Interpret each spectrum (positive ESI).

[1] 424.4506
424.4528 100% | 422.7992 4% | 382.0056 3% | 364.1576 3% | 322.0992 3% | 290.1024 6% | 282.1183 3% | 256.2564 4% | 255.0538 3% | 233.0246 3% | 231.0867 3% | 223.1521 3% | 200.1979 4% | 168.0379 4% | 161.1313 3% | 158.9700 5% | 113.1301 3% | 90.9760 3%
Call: Tentative composition C28H58NO+. This scan alone may not settle the call. Elutes at 10.0 min.

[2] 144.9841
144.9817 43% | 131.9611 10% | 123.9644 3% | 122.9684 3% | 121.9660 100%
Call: Tentative composition C5H2N2NaS+. This scan alone may not settle the call. Some main peaks are unassigned, so the spectrum may be mixed. Elutes at 10.4 min.

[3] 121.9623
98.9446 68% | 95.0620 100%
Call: Reads as inorganic or metal-containing ion. This scan alone may not settle the call. Elutes at 10.2 min.

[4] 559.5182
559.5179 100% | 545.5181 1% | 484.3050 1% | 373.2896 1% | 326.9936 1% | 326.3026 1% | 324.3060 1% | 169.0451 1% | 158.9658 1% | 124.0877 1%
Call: Tentative composition C34H68N2NaO2+. This ion alone may not settle the call. Elutes at 10.4 min.

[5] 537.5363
537.5362 91% = precursor | 310.3040 2% | 301.3140 2% | 300.3064 4% | 299.3048 27% = C18H39N2O+ | 284.2902 2% | 283.2816 23% | 282.2791 100% = C18H36NO+ | 281.2958 17% = C18H37N2+
Call: Tentatively N-[2-(hexadecanoylamino)ethyl]hexadecanamide, CCCCCCCCCCCCCCCC(=O)NCCNC(=O)CCCCCCCCCCCCCCC or a related isomer (C34H68N2O2, [M+H]+). Likely class: Fatty Acyls. This scan alone may not settle the call. Elutes at 10.4 min.
Candidates for C34H68N2O2 [M+H]+, with the chance of each: N-[2-(hexadecanoylamino)ethyl]hexadecanamide, CCCCCCCCCCCCCCCC(=O)NCCNC(=O)CCCCCCCCCCCCCCC (0.63); not listed (0.37)

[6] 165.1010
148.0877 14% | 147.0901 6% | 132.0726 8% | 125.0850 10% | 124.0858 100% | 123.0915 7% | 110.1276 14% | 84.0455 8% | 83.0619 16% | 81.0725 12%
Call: By mass alone: 124.0858 C6H10N3+, 123.0915 C7H11N2+. Elutes at 10.0 min.

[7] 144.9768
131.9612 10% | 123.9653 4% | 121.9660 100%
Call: Reads as inorganic or metal-containing ion. This scan alone may not settle the call. Elutes at 10.3 min.

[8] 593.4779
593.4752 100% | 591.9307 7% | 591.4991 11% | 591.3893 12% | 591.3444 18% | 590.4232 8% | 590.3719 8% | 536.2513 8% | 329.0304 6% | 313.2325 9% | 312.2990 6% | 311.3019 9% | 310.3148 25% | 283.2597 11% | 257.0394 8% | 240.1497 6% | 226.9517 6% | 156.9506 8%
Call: Tentative composition C36H65O6+. This scan alone may not settle the call. Elutes at 10.2 min.

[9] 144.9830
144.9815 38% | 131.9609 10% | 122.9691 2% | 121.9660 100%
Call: Tentative composition C5H2N2NaS+. This scan alone may not settle the call. Some main peaks are unassigned, so the spectrum may be mixed. Elutes at 9.8 min.

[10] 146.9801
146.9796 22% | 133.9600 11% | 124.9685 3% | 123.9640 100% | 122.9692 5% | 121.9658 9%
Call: Reads as inorganic or metal-containing ion. Elutes at 10.2 min.

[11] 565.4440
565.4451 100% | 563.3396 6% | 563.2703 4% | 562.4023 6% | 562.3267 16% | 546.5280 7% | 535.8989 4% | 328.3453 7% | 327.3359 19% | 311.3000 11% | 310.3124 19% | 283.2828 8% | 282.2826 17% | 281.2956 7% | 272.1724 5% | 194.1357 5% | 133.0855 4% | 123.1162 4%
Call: By mass alone: 123.1162 C9H15+. Elutes at 9.7 min.

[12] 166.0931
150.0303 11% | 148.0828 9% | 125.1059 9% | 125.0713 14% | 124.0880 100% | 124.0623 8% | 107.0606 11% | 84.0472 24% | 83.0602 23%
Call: By mass alone: 83.0602 C4H7N2+. Elutes at 9.8 min.

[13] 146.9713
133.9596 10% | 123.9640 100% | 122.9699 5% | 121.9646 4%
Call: Reads as inorganic or metal-containing ion. Elutes at 10.3 min.

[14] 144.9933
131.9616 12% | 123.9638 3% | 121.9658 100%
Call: Reads as inorganic or metal-containing ion. Elutes at 10.5 min.

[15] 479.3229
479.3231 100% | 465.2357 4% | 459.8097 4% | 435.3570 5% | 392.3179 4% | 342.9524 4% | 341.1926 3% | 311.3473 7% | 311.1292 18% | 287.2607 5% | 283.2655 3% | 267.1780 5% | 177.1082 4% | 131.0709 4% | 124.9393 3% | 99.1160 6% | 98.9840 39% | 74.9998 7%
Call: By mass alone: 131.0709 C6H11O3+, 99.1160 C7H15+. Elutes at 9.7 min.

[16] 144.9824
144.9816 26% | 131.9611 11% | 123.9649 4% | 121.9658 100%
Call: Reads as inorganic or metal-containing ion. Elutes at 10.4 min.

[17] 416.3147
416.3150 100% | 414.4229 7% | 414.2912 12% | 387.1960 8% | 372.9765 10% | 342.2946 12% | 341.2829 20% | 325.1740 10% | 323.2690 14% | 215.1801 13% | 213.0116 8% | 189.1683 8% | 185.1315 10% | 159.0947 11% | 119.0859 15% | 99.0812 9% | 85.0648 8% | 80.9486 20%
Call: Tentative composition C26H42NO3+. Elutes at 9.8 min.

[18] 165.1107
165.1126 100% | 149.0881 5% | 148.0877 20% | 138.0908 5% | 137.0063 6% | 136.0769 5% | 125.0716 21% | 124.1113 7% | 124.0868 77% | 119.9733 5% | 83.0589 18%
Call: Unassigned. Elutes at 10.3 min.

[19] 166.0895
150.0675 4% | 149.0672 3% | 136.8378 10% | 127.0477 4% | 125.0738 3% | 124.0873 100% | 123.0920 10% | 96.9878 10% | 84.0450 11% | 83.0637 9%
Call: No annotation. Elutes at 9.9 min.

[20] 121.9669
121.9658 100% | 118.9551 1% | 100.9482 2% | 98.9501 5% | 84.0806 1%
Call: Reads as inorganic or metal-containing ion. Elutes at 10.5 min.

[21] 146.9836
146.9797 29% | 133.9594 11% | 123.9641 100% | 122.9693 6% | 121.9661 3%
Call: Reads as inorganic or metal-containing ion. Elutes at 10.3 min.

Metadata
Species: Homo sapiens
Acquired on: maXis impact HD
Method: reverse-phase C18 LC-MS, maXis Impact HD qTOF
Extract: 90% ethanol-water
Material: stool (fecal swab)
Dataset: American Gut Phase 1 - Metabolomics
Tags: human, stool, fecal, metabolome
